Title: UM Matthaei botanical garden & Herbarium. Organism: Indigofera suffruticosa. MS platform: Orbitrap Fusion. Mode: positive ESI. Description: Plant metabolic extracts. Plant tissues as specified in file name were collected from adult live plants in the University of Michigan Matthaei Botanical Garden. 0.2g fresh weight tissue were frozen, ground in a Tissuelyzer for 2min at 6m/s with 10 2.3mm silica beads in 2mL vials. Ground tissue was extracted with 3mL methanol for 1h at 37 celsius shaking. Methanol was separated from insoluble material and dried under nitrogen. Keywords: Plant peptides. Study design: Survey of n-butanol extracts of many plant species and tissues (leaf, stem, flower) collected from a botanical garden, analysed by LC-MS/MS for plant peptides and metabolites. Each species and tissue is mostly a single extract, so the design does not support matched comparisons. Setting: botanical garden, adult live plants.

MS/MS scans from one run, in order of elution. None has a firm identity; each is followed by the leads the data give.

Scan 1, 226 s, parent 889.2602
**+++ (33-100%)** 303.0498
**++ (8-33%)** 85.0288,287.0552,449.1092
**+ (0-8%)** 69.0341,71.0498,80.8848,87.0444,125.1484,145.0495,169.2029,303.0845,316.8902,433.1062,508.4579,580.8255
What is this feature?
Tentatively CC1OC(OCC2OC(Oc3c(-c4ccc(O)c(O)c4)oc4cc(OC5OC(C)C(O)C(O)C5O)cc(O)c4c3=O)C(OC3OCC(O)C(O)C3O)C(O)C2O)C(O)C(O)C1O or a related isomer (C38H48O24, [M+H]+). (p = 0.52).
Peak formulas, by exact mass: m/z 69.0341 C4H5O+ | m/z 85.0288 C4H5O2+ | m/z 287.0552 C15H11O6+ | m/z 303.0498 C15H11O7+ | m/z 449.1092 C21H21O11+

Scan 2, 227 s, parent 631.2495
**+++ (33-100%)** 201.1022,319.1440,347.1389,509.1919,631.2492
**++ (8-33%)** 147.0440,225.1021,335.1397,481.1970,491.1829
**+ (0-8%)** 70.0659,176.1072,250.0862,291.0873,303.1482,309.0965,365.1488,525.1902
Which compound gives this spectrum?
Low-mass fragments fit 70.0659 C4H8N+. Candidate ion formulas, none certain: C31H39N2O12+, score 0.12.

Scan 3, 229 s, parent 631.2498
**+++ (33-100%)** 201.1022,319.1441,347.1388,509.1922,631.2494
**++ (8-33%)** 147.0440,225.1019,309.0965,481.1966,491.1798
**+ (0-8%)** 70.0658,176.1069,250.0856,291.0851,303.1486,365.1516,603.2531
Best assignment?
Low-mass fragments fit 70.0658 C4H8N+. Candidate ion formulas, none certain: C31H39N2O12+, score 0.10.

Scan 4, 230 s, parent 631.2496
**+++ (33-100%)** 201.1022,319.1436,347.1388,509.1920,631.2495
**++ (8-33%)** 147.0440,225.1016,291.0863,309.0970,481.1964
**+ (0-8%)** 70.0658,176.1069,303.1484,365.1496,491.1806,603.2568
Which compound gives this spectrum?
Low-mass fragments fit 70.0658 C4H8N+. Candidate ion formulas, none certain: C31H39N2O12+, score 0.10.

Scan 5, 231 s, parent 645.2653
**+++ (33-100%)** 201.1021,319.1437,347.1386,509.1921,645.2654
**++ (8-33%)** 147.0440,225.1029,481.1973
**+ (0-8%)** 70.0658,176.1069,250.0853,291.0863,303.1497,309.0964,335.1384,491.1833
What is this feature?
Best ion formula, uncertain: C32H41N2O12+. (p = 0.51).
Peak formulas, by exact mass: m/z 70.0658 C4H8N+ | m/z 147.0440 C9H7O2+ | m/z 176.1069 C11H14NO+ | m/z 201.1021 C12H13N2O+ | m/z 225.1029 C14H13N2O+ | m/z 250.0853 C16H12NO2+ | m/z 291.0863 C15H15O6+ | m/z 303.1497 C20H19N2O+ | m/z 309.0964 C15H17O7+ | m/z 319.1437 C20H19N2O2+ | m/z 347.1386 C21H19N2O3+ | m/z 481.1973 C26H29N2O7+ | m/z 509.1921 C27H29N2O8+ | m/z 645.2654 C32H41N2O12+ precursor

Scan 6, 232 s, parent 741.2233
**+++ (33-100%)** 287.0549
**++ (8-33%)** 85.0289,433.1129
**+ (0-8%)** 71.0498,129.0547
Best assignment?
Tentatively CC1OC(Oc2c(-c3ccc(O)cc3)oc3cc(OC4OC(CO)C(O)C(O)C4OC4OC(C)C(O)C(O)C4O)cc(O)c3c2=O)C(O)C(O)C1O or a related isomer (C33H40O19, [M+H]+). (p = 0.53).
Peak formulas, by exact mass: m/z 71.0498 C4H7O+ | m/z 85.0289 C4H5O2+ | m/z 129.0547 C6H9O3+ | m/z 287.0549 C15H11O6+ | m/z 433.1129 C21H21O10+
Chance of each structure for C33H40O19 [M+H]+: Kaempferol-3-Glucoside-2''-Rhamnoside-7-Rhamnoside, CC1OC(Oc2cc(O)c3c(=O)c(OC4OC(CO)C(O)C(O)C4OC4OC(C)C(O)C(O)C4O)c(-c4ccc(O)cc4)oc3c2)C(O)C(O)C1O: 0.16 | CC1OC(Oc2cc(O)c3c(=O)c(OC4OC(C)C(O)C(O)C4OC4OC(CO)C(O)C(O)C4O)c(-c4ccc(O)cc4)oc3c2)C(O)C(O)C1O: 0.10 | CC1OC(Oc2c(-c3ccc(O)cc3)oc3cc(OC4OC(CO)C(O)C(O)C4OC4OC(C)C(O)C(O)C4O)cc(O)c3c2=O)C(O)C(O)C1O: 0.09 | CC1OC(Oc2cc(O)c3c(=O)c(OC4OC(C)C(OC5OC(CO)C(O)C(O)C5O)C(O)C4O)c(-c4ccc(O)cc4)oc3c2)C(O)C(O)C1O: 0.08 | something else: 0.57

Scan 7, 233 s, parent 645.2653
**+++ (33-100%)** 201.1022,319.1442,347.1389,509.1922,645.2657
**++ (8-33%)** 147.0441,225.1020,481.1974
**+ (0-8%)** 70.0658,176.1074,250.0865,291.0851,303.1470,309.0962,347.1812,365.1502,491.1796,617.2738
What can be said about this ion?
Best ion formula, uncertain: C32H41N2O12+. (p = 0.51).
Peak formulas, by exact mass: m/z 70.0658 C4H8N+ | m/z 147.0441 C9H7O2+ | m/z 176.1074 C11H14NO+ | m/z 201.1022 C12H13N2O+ | m/z 225.1020 C14H13N2O+ | m/z 291.0851 C15H15O6+ | m/z 309.0962 C15H17O7+ | m/z 319.1442 C20H19N2O2+ | m/z 347.1389 C21H19N2O3+ | m/z 481.1974 C26H29N2O7+ | m/z 509.1922 C27H29N2O8+ | m/z 645.2657 C32H41N2O12+ precursor

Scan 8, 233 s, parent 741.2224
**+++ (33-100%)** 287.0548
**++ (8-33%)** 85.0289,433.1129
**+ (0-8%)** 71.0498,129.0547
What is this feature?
Tentatively CC1OC(Oc2c(-c3ccc(O)cc3)oc3cc(OC4OC(CO)C(O)C(O)C4OC4OC(C)C(O)C(O)C4O)cc(O)c3c2=O)C(O)C(O)C1O or a related isomer (C33H40O19, [M+H]+). Likely class: Flavonoids. (p = 0.53).
Peak formulas, by exact mass: m/z 71.0498 C4H7O+ | m/z 85.0289 C4H5O2+ | m/z 129.0547 C6H9O3+ | m/z 287.0548 C15H11O6+ | m/z 433.1129 C21H21O10+
Chance of each structure for C33H40O19 [M+H]+: Kaempferol-3-Glucoside-2''-Rhamnoside-7-Rhamnoside, CC1OC(Oc2cc(O)c3c(=O)c(OC4OC(CO)C(O)C(O)C4OC4OC(C)C(O)C(O)C4O)c(-c4ccc(O)cc4)oc3c2)C(O)C(O)C1O: 0.16 | CC1OC(Oc2cc(O)c3c(=O)c(OC4OC(C)C(O)C(O)C4OC4OC(CO)C(O)C(O)C4O)c(-c4ccc(O)cc4)oc3c2)C(O)C(O)C1O: 0.10 | CC1OC(Oc2c(-c3ccc(O)cc3)oc3cc(OC4OC(CO)C(O)C(O)C4OC4OC(C)C(O)C(O)C4O)cc(O)c3c2=O)C(O)C(O)C1O: 0.09 | CC1OC(Oc2cc(O)c3c(=O)c(OC4OC(C)C(OC5OC(CO)C(O)C(O)C5O)C(O)C4O)c(-c4ccc(O)cc4)oc3c2)C(O)C(O)C1O: 0.08 | something else: 0.57

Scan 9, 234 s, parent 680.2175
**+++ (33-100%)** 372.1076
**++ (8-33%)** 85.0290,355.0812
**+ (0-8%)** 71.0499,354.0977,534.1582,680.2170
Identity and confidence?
Likely formula C31H37NO16 ([M+H]+, ion C31H38NO16+). Likely class: Flavonoids. (p = 0.89).
Peak formulas, by exact mass: m/z 71.0499 C4H7O+ | m/z 85.0290 C4H5O2+ | m/z 355.0812 C19H15O7+ | m/z 372.1076 C19H18NO7+ | m/z 680.2170 C31H38NO16+ precursor
Chance of each structure for C31H37NO16 [M+H]+: CC1OC(OC2C(Oc3c(-c4ccc(O)c(O)c4)oc4c(C5CCCN5)c(O)cc(O)c4c3=O)OC(CO)C(O)C2O)C(O)C(O)C1O (in silico): 0.15 | CC1OC(OCC2OC(Oc3c(-c4ccc(O)c(O)c4)oc4c(C5CCCN5)c(O)cc(O)c4c3=O)C(O)C(O)C2O)C(O)C(O)C1O (in silico): 0.07 | something else: 0.78

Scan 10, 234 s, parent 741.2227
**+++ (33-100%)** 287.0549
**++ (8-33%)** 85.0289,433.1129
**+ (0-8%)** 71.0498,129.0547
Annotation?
Tentatively CC1OC(Oc2c(-c3ccc(O)cc3)oc3cc(OC4OC(CO)C(O)C(O)C4OC4OC(C)C(O)C(O)C4O)cc(O)c3c2=O)C(O)C(O)C1O or a related isomer (C33H40O19, [M+H]+). Likely class: Flavonoids. (p = 0.53).
Peak formulas, by exact mass: m/z 71.0498 C4H7O+ | m/z 85.0289 C4H5O2+ | m/z 129.0547 C6H9O3+ | m/z 287.0549 C15H11O6+ | m/z 433.1129 C21H21O10+
Chance of each structure for C33H40O19 [M+H]+: Kaempferol-3-Glucoside-2''-Rhamnoside-7-Rhamnoside, CC1OC(Oc2cc(O)c3c(=O)c(OC4OC(CO)C(O)C(O)C4OC4OC(C)C(O)C(O)C4O)c(-c4ccc(O)cc4)oc3c2)C(O)C(O)C1O: 0.16 | CC1OC(Oc2cc(O)c3c(=O)c(OC4OC(C)C(O)C(O)C4OC4OC(CO)C(O)C(O)C4O)c(-c4ccc(O)cc4)oc3c2)C(O)C(O)C1O: 0.10 | CC1OC(Oc2c(-c3ccc(O)cc3)oc3cc(OC4OC(CO)C(O)C(O)C4OC4OC(C)C(O)C(O)C4O)cc(O)c3c2=O)C(O)C(O)C1O: 0.09 | CC1OC(Oc2cc(O)c3c(=O)c(OC4OC(C)C(OC5OC(CO)C(O)C(O)C5O)C(O)C4O)c(-c4ccc(O)cc4)oc3c2)C(O)C(O)C1O: 0.08 | something else: 0.57

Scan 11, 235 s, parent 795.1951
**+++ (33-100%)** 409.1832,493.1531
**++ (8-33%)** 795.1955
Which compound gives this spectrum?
Tentatively CC1OC(Oc2c(-c3ccc(O)c(O)c3)oc3cc(O)cc(O)c3c2=O)C(O)C(O)C1OC1OC(COC2OC(CO)C(O)C(O)C2O)C(O)C(O)C1O or a related isomer (C33H40O21, [M+Na]+). Likely class: Flavonoids. (p = 0.51).
Peak formulas, by exact mass: m/z 409.1832 C19H30NaO8+ | m/z 795.1955 C33H40NaO21+ precursor
Chance of each structure for C33H40O21 [M+Na]+: quercetin-3-O-glc-1-3-rham-1-6-glucoside, CC1OC(OCC2OC(Oc3c(-c4ccc(O)c(O)c4)oc4cc(O)cc(O)c4c3=O)C(O)C(O)C2O)C(O)C(OC2OC(CO)C(O)C(O)C2O)C1O: 0.22 | CC1OC(OCC2OC(Oc3c(-c4ccc(O)c(O)c4)oc4cc(O)cc(O)c4c3=O)C(O)C(O)C2OC2OC(CO)C(O)C(O)C2O)C(O)C(O)C1O: 0.07 | Peruvianoside III, CC1OC(OCC2OC(Oc3c(-c4ccc(O)c(O)c4)oc4cc(O)cc(O)c4c3=O)C(OC3OC(CO)C(O)C(O)C3O)C(O)C2O)C(O)C(O)C1O: 0.05 | CC1OC(OCC2OC(OCC3OC(Oc4c(-c5ccc(O)c(O)c5)oc5cc(O)cc(O)c5c4=O)C(O)C(O)C3O)C(O)C(O)C2O)C(O)C(O)C1O: 0.05 | CC1OC(Oc2c(-c3ccc(O)c(O)c3)oc3cc(O)cc(O)c3c2=O)C(O)C(O)C1OC1OC(COC2OC(CO)C(O)C(O)C2O)C(O)C(O)C1O: 0.05 | something else: 0.56

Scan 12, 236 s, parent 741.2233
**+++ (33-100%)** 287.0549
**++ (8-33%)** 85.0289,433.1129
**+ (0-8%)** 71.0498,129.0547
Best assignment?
Tentatively CC1OC(Oc2c(-c3ccc(O)cc3)oc3cc(OC4OC(CO)C(O)C(O)C4OC4OC(C)C(O)C(O)C4O)cc(O)c3c2=O)C(O)C(O)C1O or a related isomer (C33H40O19, [M+H]+). Likely class: Flavonoids. (p = 0.53).
Peak formulas, by exact mass: m/z 71.0498 C4H7O+ | m/z 85.0289 C4H5O2+ | m/z 129.0547 C6H9O3+ | m/z 287.0549 C15H11O6+ | m/z 433.1129 C21H21O10+
Chance of each structure for C33H40O19 [M+H]+: Kaempferol-3-Glucoside-2''-Rhamnoside-7-Rhamnoside, CC1OC(Oc2cc(O)c3c(=O)c(OC4OC(CO)C(O)C(O)C4OC4OC(C)C(O)C(O)C4O)c(-c4ccc(O)cc4)oc3c2)C(O)C(O)C1O: 0.16 | CC1OC(Oc2cc(O)c3c(=O)c(OC4OC(C)C(O)C(O)C4OC4OC(CO)C(O)C(O)C4O)c(-c4ccc(O)cc4)oc3c2)C(O)C(O)C1O: 0.10 | CC1OC(Oc2c(-c3ccc(O)cc3)oc3cc(OC4OC(CO)C(O)C(O)C4OC4OC(C)C(O)C(O)C4O)cc(O)c3c2=O)C(O)C(O)C1O: 0.09 | CC1OC(Oc2cc(O)c3c(=O)c(OC4OC(C)C(OC5OC(CO)C(O)C(O)C5O)C(O)C4O)c(-c4ccc(O)cc4)oc3c2)C(O)C(O)C1O: 0.08 | something else: 0.57

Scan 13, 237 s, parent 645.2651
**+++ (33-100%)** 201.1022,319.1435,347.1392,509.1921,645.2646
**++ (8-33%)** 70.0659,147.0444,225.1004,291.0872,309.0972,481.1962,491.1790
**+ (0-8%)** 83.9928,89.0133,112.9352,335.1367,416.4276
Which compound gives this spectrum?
Best ion formula, uncertain: C32H41N2O12+. (p = 0.51).
Peak formulas, by exact mass: m/z 70.0659 C4H8N+ | m/z 147.0444 C9H7O2+ | m/z 201.1022 C12H13N2O+ | m/z 225.1004 C11H15NO4+• | m/z 291.0872 C15H15O6+ | m/z 309.0972 C15H17O7+ | m/z 319.1435 C20H19N2O2+ | m/z 347.1392 C21H19N2O3+ | m/z 481.1962 C26H29N2O7+ | m/z 491.1790 C24H29NO10+• | m/z 509.1921 C27H29N2O8+ | m/z 645.2646 C32H41N2O12+ precursor

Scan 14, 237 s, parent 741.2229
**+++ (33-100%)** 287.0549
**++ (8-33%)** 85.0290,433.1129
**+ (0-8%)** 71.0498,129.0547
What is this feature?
Tentatively CC1OC(Oc2c(-c3ccc(O)cc3)oc3cc(OC4OC(CO)C(O)C(O)C4OC4OC(C)C(O)C(O)C4O)cc(O)c3c2=O)C(O)C(O)C1O or a related isomer (C33H40O19, [M+H]+). (p = 0.53).
Peak formulas, by exact mass: m/z 71.0498 C4H7O+ | m/z 85.0290 C4H5O2+ | m/z 129.0547 C6H9O3+ | m/z 287.0549 C15H11O6+ | m/z 433.1129 C21H21O10+
Chance of each structure for C33H40O19 [M+H]+: Kaempferol-3-Glucoside-2''-Rhamnoside-7-Rhamnoside, CC1OC(Oc2cc(O)c3c(=O)c(OC4OC(CO)C(O)C(O)C4OC4OC(C)C(O)C(O)C4O)c(-c4ccc(O)cc4)oc3c2)C(O)C(O)C1O: 0.16 | CC1OC(Oc2cc(O)c3c(=O)c(OC4OC(C)C(O)C(O)C4OC4OC(CO)C(O)C(O)C4O)c(-c4ccc(O)cc4)oc3c2)C(O)C(O)C1O: 0.10 | CC1OC(Oc2c(-c3ccc(O)cc3)oc3cc(OC4OC(CO)C(O)C(O)C4OC4OC(C)C(O)C(O)C4O)cc(O)c3c2=O)C(O)C(O)C1O: 0.09 | CC1OC(Oc2cc(O)c3c(=O)c(OC4OC(C)C(OC5OC(CO)C(O)C(O)C5O)C(O)C4O)c(-c4ccc(O)cc4)oc3c2)C(O)C(O)C1O: 0.08 | something else: 0.57

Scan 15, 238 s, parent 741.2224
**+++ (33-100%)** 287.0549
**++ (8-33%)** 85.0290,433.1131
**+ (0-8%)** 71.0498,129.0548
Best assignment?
Tentatively CC1OC(Oc2c(-c3ccc(O)cc3)oc3cc(OC4OC(CO)C(O)C(O)C4OC4OC(C)C(O)C(O)C4O)cc(O)c3c2=O)C(O)C(O)C1O or a related isomer (C33H40O19, [M+H]+). Likely class: Flavonoids. (p = 0.53).
Peak formulas, by exact mass: m/z 71.0498 C4H7O+ | m/z 85.0290 C4H5O2+ | m/z 129.0548 C6H9O3+ | m/z 287.0549 C15H11O6+ | m/z 433.1131 C21H21O10+
Chance of each structure for C33H40O19 [M+H]+: Kaempferol-3-Glucoside-2''-Rhamnoside-7-Rhamnoside, CC1OC(Oc2cc(O)c3c(=O)c(OC4OC(CO)C(O)C(O)C4OC4OC(C)C(O)C(O)C4O)c(-c4ccc(O)cc4)oc3c2)C(O)C(O)C1O: 0.16 | CC1OC(Oc2cc(O)c3c(=O)c(OC4OC(C)C(O)C(O)C4OC4OC(CO)C(O)C(O)C4O)c(-c4ccc(O)cc4)oc3c2)C(O)C(O)C1O: 0.10 | CC1OC(Oc2c(-c3ccc(O)cc3)oc3cc(OC4OC(CO)C(O)C(O)C4OC4OC(C)C(O)C(O)C4O)cc(O)c3c2=O)C(O)C(O)C1O: 0.09 | CC1OC(Oc2cc(O)c3c(=O)c(OC4OC(C)C(OC5OC(CO)C(O)C(O)C5O)C(O)C4O)c(-c4ccc(O)cc4)oc3c2)C(O)C(O)C1O: 0.08 | something else: 0.57

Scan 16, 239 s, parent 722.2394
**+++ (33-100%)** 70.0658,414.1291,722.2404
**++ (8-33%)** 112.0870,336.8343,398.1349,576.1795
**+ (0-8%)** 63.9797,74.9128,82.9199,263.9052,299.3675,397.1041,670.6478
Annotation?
Likely formula C32H39N3O16 ([M+H]+, ion C32H40N3O16+). (p = 0.75).
Peak formulas, by exact mass: m/z 70.0658 C4H8N+ | m/z 112.0870 C5H10N3+ | m/z 397.1041 C20H17N2O7+ | m/z 398.1349 C20H20N3O6+ | m/z 414.1291 C20H20N3O7+ | m/z 722.2404 C32H40N3O16+ precursor

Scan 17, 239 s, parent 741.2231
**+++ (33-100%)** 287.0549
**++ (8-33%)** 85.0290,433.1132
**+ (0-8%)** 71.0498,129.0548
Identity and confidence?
Tentatively CC1OC(Oc2c(-c3ccc(O)cc3)oc3cc(OC4OC(CO)C(O)C(O)C4OC4OC(C)C(O)C(O)C4O)cc(O)c3c2=O)C(O)C(O)C1O or a related isomer (C33H40O19, [M+H]+). Likely class: Flavonoids. (p = 0.53).
Peak formulas, by exact mass: m/z 71.0498 C4H7O+ | m/z 85.0290 C4H5O2+ | m/z 129.0548 C6H9O3+ | m/z 287.0549 C15H11O6+ | m/z 433.1132 C21H21O10+
Chance of each structure for C33H40O19 [M+H]+: Kaempferol-3-Glucoside-2''-Rhamnoside-7-Rhamnoside, CC1OC(Oc2cc(O)c3c(=O)c(OC4OC(CO)C(O)C(O)C4OC4OC(C)C(O)C(O)C4O)c(-c4ccc(O)cc4)oc3c2)C(O)C(O)C1O: 0.16 | CC1OC(Oc2cc(O)c3c(=O)c(OC4OC(C)C(O)C(O)C4OC4OC(CO)C(O)C(O)C4O)c(-c4ccc(O)cc4)oc3c2)C(O)C(O)C1O: 0.10 | CC1OC(Oc2c(-c3ccc(O)cc3)oc3cc(OC4OC(CO)C(O)C(O)C4OC4OC(C)C(O)C(O)C4O)cc(O)c3c2=O)C(O)C(O)C1O: 0.09 | CC1OC(Oc2cc(O)c3c(=O)c(OC4OC(C)C(OC5OC(CO)C(O)C(O)C5O)C(O)C4O)c(-c4ccc(O)cc4)oc3c2)C(O)C(O)C1O: 0.08 | something else: 0.57

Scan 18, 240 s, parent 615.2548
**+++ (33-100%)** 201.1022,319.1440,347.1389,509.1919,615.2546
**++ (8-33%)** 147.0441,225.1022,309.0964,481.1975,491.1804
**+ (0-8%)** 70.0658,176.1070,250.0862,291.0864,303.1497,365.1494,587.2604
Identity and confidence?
Best ion formula, uncertain: C31H39N2O11+. (p = 0.51).
Peak formulas, by exact mass: m/z 70.0658 C4H8N+ | m/z 147.0441 C9H7O2+ | m/z 176.1070 C11H14NO+ | m/z 201.1022 C12H13N2O+ | m/z 225.1022 C14H13N2O+ | m/z 250.0862 C16H12NO2+ | m/z 291.0864 C15H15O6+ | m/z 303.1497 C20H19N2O+ | m/z 309.0964 C15H17O7+ | m/z 319.1440 C20H19N2O2+ | m/z 347.1389 C21H19N2O3+ | m/z 365.1494 C21H21N2O4+ | m/z 481.1975 C26H29N2O7+ | m/z 491.1804 C24H29NO10+• | m/z 509.1919 C27H29N2O8+ | m/z 615.2546 C31H39N2O11+ precursor

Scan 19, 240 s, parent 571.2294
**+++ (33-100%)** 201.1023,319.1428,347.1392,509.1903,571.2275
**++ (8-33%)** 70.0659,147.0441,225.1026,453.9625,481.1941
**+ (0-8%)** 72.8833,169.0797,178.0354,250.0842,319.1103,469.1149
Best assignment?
Low-mass fragments fit 70.0659 C4H8N+. Candidate ion formulas, none certain: C29H35N2O10+, score 0.12.
